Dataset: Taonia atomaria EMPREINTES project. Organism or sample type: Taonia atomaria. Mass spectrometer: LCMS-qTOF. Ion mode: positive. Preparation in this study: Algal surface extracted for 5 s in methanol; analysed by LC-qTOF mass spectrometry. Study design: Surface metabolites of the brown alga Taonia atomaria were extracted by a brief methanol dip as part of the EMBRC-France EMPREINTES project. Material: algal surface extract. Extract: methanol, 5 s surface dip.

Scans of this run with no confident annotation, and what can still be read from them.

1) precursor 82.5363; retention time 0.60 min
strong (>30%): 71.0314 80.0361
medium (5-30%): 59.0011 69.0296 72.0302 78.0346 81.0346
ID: No formula scored well. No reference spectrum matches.

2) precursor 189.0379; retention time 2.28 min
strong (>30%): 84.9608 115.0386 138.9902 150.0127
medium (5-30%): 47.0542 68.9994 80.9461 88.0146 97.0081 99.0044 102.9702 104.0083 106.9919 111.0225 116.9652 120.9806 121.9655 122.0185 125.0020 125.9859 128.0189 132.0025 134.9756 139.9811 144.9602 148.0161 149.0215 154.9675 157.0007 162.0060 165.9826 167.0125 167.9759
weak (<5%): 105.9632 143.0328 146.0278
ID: Neutral losses: C2H2O3 to 115.0386. Low-mass fragments fit 115.0386 C5H7O3+. No formula scored well. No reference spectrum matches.

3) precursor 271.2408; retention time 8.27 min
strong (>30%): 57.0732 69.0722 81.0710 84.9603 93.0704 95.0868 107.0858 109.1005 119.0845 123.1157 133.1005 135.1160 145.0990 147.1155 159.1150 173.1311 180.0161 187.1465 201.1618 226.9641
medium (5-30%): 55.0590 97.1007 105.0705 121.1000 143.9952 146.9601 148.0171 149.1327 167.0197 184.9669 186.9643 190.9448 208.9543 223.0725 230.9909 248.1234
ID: Best ion formula, uncertain: C20H31+. Much of the strong signal is not assigned to this ion.

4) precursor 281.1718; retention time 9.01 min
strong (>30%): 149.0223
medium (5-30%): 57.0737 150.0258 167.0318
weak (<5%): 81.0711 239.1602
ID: Best ion formula, uncertain: C14H26NaO4+. This ion alone may not settle the call.

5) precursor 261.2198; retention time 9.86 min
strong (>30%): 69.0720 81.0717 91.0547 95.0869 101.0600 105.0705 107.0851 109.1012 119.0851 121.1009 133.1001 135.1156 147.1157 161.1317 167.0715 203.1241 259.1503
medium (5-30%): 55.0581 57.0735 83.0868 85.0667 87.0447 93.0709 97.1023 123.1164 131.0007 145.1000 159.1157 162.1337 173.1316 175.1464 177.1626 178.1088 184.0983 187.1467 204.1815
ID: Low-mass fragments fit 121.1009 C9H13+, 109.1012 C8H13+, 105.0705 C8H9+, 97.1023 C7H13+, 91.0547 C7H7+, 87.0447 C4H7O2+, 83.0868 C6H11+. Possible markers: 91.0547 (benzyl or tropylium). No formula scored well. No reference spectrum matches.

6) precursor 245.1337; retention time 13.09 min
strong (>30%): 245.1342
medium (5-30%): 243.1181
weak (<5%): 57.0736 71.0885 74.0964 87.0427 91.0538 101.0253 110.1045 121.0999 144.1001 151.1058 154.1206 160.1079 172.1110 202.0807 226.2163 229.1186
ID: Low-mass fragments fit 91.0538 C7H7+, 74.0964 C4H12N+. No formula scored well. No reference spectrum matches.
